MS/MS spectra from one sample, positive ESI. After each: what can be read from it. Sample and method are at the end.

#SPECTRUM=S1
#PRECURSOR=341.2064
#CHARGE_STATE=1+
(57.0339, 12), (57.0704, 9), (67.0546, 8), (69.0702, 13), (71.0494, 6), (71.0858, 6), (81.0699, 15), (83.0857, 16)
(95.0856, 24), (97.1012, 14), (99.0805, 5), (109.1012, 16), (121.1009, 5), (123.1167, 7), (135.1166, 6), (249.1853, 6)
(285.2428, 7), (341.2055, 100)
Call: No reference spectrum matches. Formula candidates: C17H29N2O5+ (96% of fragment height). Small ions: 135.1166 C10H15+, 123.1167 C9H15+, 121.1009 C9H13+, 109.1012 C8H13+, 99.0805 C6H11O+, 97.1012 C7H13+, 95.0856 C7H11+, 83.0857 C6H11+, 81.0699 C6H9+, 71.0858 C5H11+, 71.0494 C4H7O+, 69.0702 C5H9+, 67.0546 C5H7+, 57.0704 C4H9+, 57.0339 C3H5O+. It comes off at 7.1 min.

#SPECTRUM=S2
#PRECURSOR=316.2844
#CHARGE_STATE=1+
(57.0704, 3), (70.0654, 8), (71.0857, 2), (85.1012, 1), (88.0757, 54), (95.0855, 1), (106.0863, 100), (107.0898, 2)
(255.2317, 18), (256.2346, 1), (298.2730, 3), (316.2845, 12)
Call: Likely N,N-bis(2-hydroxyethyl)tetradecanamide, CCCCCCCCCCCCCC(=O)N(CCO)CCO or a close isomer (C18H37NO3, [M+H]+). Likely class: Fatty Acyls. Estimated probability 0.73. It comes off at 7.2 min.
Peak assignments: 70.0654 = C4H8N+; 88.0757 = C4H10NO+; 106.0863 = C4H12NO2+; 255.2317 = C16H31O2+; 316.2845 = precursor
Ranked candidates for C18H37NO3 [M+H]+: N,N-bis(2-hydroxyethyl)tetradecanamide, CCCCCCCCCCCCCC(=O)N(CCO)CCO (73%); other (27%)

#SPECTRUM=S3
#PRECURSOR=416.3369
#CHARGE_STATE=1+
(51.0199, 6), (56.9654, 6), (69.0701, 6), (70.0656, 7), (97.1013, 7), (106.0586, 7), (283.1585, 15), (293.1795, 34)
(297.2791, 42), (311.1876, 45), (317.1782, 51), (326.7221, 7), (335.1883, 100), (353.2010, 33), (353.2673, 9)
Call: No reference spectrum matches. No confident formula. Small ions: 97.1013 C7H13+, 70.0656 C4H8N+, 69.0701 C5H9+. It comes off at 7.2 min.

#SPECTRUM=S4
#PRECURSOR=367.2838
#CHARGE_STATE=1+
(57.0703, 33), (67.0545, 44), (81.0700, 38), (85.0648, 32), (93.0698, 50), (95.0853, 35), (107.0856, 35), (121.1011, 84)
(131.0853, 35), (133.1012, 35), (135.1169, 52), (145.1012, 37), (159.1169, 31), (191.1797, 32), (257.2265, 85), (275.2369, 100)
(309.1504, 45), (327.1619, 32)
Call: Likely formula C22H38O4 ([M+H]+, ion C22H39O4+). Estimated probability 0.83. It comes off at 7.2 min.
Peak assignments: 57.0703 = C4H9+; 67.0545 = C5H7+; 81.0700 = C6H9+; 85.0648 = C5H9O+; 93.0698 = C7H9+; 95.0853 = C7H11+; 107.0856 = C8H11+; 121.1011 = C9H13+; 131.0853 = C10H11+; 133.1012 = C10H13+; 135.1169 = C10H15+; 145.1012 = C11H13+; 159.1169 = C12H15+; 191.1797 = C14H23+; 257.2265 = C19H29+; 275.2369 = C19H31O+

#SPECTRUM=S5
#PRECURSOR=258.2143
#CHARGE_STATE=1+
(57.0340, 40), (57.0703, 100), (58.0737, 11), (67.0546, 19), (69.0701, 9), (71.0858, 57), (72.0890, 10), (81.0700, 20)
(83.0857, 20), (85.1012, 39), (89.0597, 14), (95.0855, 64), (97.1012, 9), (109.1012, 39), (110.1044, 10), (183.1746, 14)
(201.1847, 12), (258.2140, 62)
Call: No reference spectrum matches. No confident formula. Small ions: 57.0703 C4H9+, 57.0340 C3H5O+. It comes off at 7.2 min.

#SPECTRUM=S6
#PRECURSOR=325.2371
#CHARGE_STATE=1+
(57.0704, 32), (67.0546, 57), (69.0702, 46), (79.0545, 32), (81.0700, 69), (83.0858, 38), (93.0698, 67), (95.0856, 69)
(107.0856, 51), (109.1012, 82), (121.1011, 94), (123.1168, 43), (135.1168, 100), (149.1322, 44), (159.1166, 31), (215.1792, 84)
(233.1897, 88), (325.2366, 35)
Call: Probably MG 16:3, C19H32O4, as [M+H]+. Estimated probability 0.85. It comes off at 7.2 min.
Peak assignments: 57.0704 = C4H9+; 67.0546 = C5H7+; 69.0702 = C5H9+; 79.0545 = C6H7+; 81.0700 = C6H9+; 83.0858 = C6H11+; 93.0698 = C7H9+; 95.0856 = C7H11+; 107.0856 = C8H11+; 109.1012 = C8H13+; 121.1011 = C9H13+; 123.1168 = C9H15+; 135.1168 = C10H15+; 149.1322 = C11H17+; 159.1166 = C12H15+; 215.1792 = C16H23+; 233.1897 = C16H25O+; 325.2366 = precursor

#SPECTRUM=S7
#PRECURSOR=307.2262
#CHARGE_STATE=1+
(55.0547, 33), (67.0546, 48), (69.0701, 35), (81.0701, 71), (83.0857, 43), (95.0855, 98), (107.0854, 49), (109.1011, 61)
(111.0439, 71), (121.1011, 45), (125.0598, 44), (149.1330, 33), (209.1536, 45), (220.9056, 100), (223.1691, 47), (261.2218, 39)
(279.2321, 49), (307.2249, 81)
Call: The ion is C19H31O3+. Estimated probability 0.99. It comes off at 7.2 min.
Peak assignments: 55.0547 = C4H7+; 67.0546 = C5H7+; 69.0701 = C5H9+; 81.0701 = C6H9+; 83.0857 = C6H11+; 95.0855 = C7H11+; 107.0854 = C8H11+; 109.1011 = C8H13+; 111.0439 = C6H7O2+; 121.1011 = C9H13+; 125.0598 = C7H9O2+; 149.1330 = C11H17+; 209.1536 = C13H21O2+; 223.1691 = C14H23O2+; 261.2218 = C18H29O+; 279.2321 = C18H31O2+; 307.2249 = precursor

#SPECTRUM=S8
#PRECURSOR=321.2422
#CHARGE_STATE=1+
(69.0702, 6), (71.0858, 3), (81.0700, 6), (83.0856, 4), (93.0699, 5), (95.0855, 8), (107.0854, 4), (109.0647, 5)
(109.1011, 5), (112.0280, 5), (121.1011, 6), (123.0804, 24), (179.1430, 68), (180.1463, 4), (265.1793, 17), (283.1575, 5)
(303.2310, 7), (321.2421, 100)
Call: Tentatively the lipid FA 20:4;O (C20H32O3, [M+H]+). Estimated probability 0.52. It comes off at 7.3 min.
Peak assignments: 69.0702 = C5H9+; 71.0858 = C5H11+; 81.0700 = C6H9+; 83.0856 = C6H11+; 93.0699 = C7H9+; 95.0855 = C7H11+; 107.0854 = C8H11+; 109.0647 = C7H9O+; 109.1011 = C8H13+; 121.1011 = C9H13+; 123.0804 = C8H11O+; 179.1430 = C12H19O+; 265.1793 = C16H25O3+; 303.2310 = C20H31O2+; 321.2421 = precursor

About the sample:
Source given for the study: food fermentation metagenome
Instrument: Q Exactive
Preparation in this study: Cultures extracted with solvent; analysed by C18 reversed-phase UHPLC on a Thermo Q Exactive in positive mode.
Method: C18 RP-UHPLC positive, Q Exactive
Study: cheese cultures - Jan 2018
Repository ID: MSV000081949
